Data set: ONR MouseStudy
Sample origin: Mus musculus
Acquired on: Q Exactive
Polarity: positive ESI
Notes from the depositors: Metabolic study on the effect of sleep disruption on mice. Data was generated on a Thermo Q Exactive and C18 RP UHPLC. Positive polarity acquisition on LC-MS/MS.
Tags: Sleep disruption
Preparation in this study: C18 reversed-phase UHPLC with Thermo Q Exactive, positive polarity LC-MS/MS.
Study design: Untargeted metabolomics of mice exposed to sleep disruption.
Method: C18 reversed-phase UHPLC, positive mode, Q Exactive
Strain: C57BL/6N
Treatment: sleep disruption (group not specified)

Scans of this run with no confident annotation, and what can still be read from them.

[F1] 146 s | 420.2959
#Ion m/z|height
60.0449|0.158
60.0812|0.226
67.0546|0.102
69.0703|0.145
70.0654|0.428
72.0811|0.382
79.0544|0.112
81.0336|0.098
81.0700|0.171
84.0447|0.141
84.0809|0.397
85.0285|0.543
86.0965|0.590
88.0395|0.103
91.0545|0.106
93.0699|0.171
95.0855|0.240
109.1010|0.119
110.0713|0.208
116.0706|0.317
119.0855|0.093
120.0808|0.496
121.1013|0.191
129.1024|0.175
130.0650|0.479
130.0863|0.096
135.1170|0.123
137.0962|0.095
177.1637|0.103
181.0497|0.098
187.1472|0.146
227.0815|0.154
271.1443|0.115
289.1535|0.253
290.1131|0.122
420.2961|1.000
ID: Fragments with one fitting formula: 130.0650 C9H8N+, 120.0808 C8H10N+, 116.0706 C5H10NO2+, 86.0965 C5H12N+, 85.0285 C4H5O2+, 84.0809 C5H10N+, 72.0811 C4H10N+, 70.0654 C4H8N+. Often a marker: 130.0650 (indole methylene), 120.0808 (phenylalanine immonium), 86.0965 (leucine or isoleucine immonium); isomers are possible. Formula: undetermined. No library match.

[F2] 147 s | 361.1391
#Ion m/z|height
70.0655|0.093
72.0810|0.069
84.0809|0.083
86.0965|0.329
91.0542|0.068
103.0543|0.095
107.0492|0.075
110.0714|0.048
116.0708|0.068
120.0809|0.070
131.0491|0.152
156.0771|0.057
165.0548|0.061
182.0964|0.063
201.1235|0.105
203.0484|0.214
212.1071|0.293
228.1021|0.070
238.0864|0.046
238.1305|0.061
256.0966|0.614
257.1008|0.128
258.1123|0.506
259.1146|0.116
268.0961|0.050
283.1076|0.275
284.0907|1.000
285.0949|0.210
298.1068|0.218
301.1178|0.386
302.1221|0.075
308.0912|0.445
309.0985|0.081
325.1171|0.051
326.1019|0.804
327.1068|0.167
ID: Precursor loses H2O + NH3 to 326.1019, C2H4O2 to 301.1178. Tentative composition C18H21N2O6+. This spectrum alone may not be enough to confirm it.

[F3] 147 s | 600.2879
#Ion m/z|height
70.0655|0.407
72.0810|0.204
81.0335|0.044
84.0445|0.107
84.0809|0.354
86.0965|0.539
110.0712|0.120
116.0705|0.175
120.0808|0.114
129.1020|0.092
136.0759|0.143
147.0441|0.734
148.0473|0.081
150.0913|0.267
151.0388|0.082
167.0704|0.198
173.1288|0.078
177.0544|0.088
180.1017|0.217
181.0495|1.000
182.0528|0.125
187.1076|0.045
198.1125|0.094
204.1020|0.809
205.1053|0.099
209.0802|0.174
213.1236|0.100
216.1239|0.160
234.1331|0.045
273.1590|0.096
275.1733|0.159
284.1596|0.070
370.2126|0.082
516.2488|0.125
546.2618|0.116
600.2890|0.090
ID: Fragments with one fitting formula: 120.0808 C8H10N+, 116.0705 C5H10NO2+, 86.0965 C5H12N+, 84.0809 C5H10N+, 84.0445 C4H6NO+, 72.0810 C4H10N+, 70.0655 C4H8N+. Often a marker: 86.0965 (leucine or isoleucine immonium), 84.0809 (lysine or pipecolate immonium), 70.0655 (proline immonium); isomers are possible. Formula: undetermined. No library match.

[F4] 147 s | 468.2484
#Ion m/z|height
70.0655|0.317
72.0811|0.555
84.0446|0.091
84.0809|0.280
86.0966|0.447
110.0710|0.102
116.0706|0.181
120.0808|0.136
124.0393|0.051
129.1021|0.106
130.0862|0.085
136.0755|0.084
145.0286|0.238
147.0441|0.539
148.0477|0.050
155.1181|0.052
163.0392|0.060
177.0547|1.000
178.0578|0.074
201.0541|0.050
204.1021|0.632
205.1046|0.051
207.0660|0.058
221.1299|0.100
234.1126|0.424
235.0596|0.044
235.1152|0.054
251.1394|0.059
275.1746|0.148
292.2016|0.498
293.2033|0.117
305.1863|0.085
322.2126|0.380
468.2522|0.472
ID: Peaks explained: 204.1021 C12H14NO2+, 177.0547 C10H9O3+, 147.0441 C9H7O2+, 72.0811 C4H10N+. Tentatively COc1cc(C=CC(=O)N(CCCCN)CCCNC(=O)C=Cc2ccc(O)cc2)ccc1O or a related isomer (C26H33N3O5, [M+H]+). Likely class: Cinnamic acids and derivatives.
Ranked candidates for C26H33N3O5 [M+H]+: COc1cc(C=CC(=O)N(CCCCN)CCCNC(=O)C=Cc2ccc(O)cc2)ccc1O (0.08) | COc1cc(C=CC(=O)NCCCCNCCCNC(=O)C=Cc2ccc(O)cc2)ccc1O (0.07) | COc1cc(C=CC(=O)NCCCN(CCCCN)C(=O)C=Cc2ccc(O)cc2)ccc1O (0.06) | COc1cc(C=CC(=O)NCCCNCCCCNC(=O)C=Cc2ccc(O)cc2)ccc1O (0.06) | not listed (0.73)

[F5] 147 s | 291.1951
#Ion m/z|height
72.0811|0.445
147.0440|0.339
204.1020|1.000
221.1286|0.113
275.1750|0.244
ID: Tentative composition C18H27O3+. This scan alone may not settle the call. Much of the strong signal is not assigned to this ion.

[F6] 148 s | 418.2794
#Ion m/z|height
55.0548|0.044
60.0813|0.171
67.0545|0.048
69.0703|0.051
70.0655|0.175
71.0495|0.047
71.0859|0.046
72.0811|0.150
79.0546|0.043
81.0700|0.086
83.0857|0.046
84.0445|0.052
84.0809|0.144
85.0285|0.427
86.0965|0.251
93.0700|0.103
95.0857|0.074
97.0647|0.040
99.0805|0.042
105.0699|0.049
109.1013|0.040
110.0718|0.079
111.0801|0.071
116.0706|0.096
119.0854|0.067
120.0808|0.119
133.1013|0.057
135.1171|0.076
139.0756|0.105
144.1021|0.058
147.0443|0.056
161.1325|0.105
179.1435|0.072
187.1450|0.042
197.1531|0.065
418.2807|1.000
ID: Ion C21H40NO7+, likely [M+H]+ of C21H39NO7; structure open. This scan alone may not settle the call.

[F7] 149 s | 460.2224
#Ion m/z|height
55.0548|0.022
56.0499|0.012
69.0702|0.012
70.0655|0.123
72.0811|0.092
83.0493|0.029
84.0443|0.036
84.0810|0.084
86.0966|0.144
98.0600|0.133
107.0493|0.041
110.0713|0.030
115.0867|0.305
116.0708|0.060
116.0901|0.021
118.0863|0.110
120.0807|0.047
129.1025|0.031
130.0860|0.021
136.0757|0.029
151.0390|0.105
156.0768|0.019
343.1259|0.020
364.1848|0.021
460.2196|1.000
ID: Tentative composition C25H31N3NaO4+. This scan alone may not settle the call.
Ranked candidates for C25H31N3O4 [M+Na]+: Dicoumaroyl Spermidine, O=C(C=Cc1ccc(O)cc1)NCCCCNCCCNC(=O)C=Cc1ccc(O)cc1 (0.10) | O=C1CC(c2ccc(O)cc2)NCCCN(C(=O)C=Cc2ccc(O)cc2)CCCCN1 (0.09) | Lunarine, O=C1CCC23C=CC(=O)NCCCCNCCCNC(=O)C=Cc4ccc(c2c4)OC3C1 (0.06) | not listed (0.75)

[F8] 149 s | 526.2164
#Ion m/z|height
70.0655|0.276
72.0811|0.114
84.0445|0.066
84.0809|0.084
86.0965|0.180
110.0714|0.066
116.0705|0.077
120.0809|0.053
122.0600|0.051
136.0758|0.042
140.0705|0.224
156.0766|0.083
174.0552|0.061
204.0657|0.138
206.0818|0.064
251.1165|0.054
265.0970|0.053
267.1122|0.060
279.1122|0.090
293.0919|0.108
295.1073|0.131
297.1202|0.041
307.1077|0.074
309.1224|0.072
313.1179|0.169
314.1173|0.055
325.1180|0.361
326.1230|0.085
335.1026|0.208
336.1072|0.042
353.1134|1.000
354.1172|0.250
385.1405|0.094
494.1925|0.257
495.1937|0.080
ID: Precursor loses CH4O to 494.1925. Main product ions: 353.1134 C19H17N2O5+, 325.1180 C18H17N2O4+, 70.0655 C4H8N+. Tentative composition C27H32N3O8+.

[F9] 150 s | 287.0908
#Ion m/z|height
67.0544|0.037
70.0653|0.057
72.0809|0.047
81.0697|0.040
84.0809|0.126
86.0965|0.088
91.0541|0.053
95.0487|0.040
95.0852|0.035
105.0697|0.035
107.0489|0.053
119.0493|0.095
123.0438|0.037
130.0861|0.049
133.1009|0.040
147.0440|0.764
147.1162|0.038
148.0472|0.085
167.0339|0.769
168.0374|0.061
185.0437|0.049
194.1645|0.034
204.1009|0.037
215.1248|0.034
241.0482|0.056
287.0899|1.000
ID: Fragments with one fitting formula: 133.1009 C10H13+, 91.0541 C7H7+, 86.0965 C5H12N+, 84.0809 C5H10N+, 81.0697 C6H9+, 72.0809 C4H10N+, 70.0653 C4H8N+. Often a marker: 84.0809 (lysine or pipecolate immonium); isomers are possible. Formula: undetermined. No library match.

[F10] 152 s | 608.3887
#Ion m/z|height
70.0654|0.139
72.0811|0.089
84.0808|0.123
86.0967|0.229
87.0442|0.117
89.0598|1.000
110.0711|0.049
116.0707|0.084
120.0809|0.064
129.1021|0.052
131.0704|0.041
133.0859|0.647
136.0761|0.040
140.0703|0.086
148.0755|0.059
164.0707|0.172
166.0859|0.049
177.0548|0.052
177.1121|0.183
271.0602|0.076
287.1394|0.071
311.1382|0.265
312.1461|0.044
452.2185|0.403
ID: Peaks explained: 177.1121 C8H17O4+, 133.0859 C6H13O3+, 89.0598 C4H9O2+. Tentative composition C26H58NO14+.

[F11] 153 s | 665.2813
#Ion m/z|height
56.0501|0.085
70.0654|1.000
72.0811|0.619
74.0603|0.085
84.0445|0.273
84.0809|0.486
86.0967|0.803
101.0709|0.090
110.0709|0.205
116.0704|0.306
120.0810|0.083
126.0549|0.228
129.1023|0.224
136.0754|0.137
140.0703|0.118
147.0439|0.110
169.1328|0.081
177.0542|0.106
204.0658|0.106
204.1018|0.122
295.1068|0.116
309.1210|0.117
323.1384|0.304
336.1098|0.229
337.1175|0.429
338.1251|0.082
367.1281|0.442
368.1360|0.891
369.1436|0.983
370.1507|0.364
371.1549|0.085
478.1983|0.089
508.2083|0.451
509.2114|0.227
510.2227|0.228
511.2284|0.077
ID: Tentative composition C34H41N4O10+. This scan alone may not settle the call.

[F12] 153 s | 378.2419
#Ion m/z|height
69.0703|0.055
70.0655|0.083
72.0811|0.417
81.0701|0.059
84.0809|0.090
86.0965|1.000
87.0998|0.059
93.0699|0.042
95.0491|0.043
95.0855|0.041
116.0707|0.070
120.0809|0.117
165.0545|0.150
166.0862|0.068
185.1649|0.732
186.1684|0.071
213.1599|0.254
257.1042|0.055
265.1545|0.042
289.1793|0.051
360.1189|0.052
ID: Fragment formulas: 213.1599 C11H21N2O2+, 185.1649 C10H21N2O+, 165.0545 C9H9O3+, 120.0809 C8H10N+, 86.0965 C5H12N+, 72.0811 C4H10N+. Tentatively Val-Ile-Phe, CCC(C)C(NC(=O)C(N)C(C)C)C(=O)NC(Cc1ccccc1)C(=O)O or a related isomer (C20H31N3O4, [M+H]+). Likely class: Polypeptides.

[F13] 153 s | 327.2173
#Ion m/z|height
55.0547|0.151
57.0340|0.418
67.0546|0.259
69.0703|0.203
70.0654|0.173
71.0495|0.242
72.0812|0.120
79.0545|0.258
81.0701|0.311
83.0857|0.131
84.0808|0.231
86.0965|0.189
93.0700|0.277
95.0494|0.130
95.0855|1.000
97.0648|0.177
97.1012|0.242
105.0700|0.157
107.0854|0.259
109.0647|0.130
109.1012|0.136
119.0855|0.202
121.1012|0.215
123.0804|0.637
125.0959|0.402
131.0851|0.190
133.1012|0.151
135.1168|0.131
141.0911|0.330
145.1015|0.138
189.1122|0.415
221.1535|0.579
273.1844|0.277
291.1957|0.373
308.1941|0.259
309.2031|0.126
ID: Precursor loses 2 H2O to 291.1957. Fragments with one fitting formula: 107.0854 C8H11+, 95.0855 C7H11+, 93.0700 C7H9+, 81.0701 C6H9+, 79.0545 C6H7+, 71.0495 C4H7O+, 67.0546 C5H7+, 57.0340 C3H5O+. Formula: undetermined. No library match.

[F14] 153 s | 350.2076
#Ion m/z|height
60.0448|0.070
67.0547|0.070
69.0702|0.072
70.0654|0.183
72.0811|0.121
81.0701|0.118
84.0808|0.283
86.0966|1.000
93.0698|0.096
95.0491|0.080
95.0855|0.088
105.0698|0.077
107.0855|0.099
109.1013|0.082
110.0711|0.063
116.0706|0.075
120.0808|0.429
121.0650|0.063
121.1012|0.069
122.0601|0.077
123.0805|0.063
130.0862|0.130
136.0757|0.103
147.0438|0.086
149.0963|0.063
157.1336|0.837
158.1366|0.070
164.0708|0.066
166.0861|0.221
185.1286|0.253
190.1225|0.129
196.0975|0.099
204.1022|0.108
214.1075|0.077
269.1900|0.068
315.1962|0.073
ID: Fragments: 185.1286 C9H17N2O2+, 166.0861 C9H12NO2+, 157.1336 C8H17N2O+, 120.0808 C8H10N+, 86.0966 C5H12N+, 84.0808 C5H10N+. Ion C18H28N3O4+, likely [M+H]+ of C18H27N3O4; structure open. Likely class: Polypeptides.
Ranked candidates for C18H27N3O4 [M+H]+: Ala-Ile-Phe, CCC(C)C(NC(=O)C(C)N)C(=O)NC(Cc1ccccc1)C(=O)O (0.08) | Leu-Ala-Phe, CC(C)CC(N)C(=O)NC(C)C(=O)NC(Cc1ccccc1)C(=O)O (0.05) | not listed (0.87)

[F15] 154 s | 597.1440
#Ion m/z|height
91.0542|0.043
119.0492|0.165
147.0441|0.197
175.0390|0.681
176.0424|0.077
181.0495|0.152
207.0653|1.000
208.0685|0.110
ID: Main product ions: 207.0653 C11H11O4+, 175.0390 C10H7O3+, 147.0441 C9H7O2+. Tentative composition C26H29O16+. Likely class: Organooxygen compounds.

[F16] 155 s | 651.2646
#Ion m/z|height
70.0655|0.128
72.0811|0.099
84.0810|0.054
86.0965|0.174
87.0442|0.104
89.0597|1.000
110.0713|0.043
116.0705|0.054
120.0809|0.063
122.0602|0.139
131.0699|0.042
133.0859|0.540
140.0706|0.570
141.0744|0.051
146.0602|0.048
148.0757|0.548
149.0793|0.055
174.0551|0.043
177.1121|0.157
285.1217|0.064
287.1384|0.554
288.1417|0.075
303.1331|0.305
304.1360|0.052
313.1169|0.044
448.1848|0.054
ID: Fragments: 140.0706 C7H10NO2+, 89.0597 C4H9O2+. Tentative composition C33H39N4O10+.
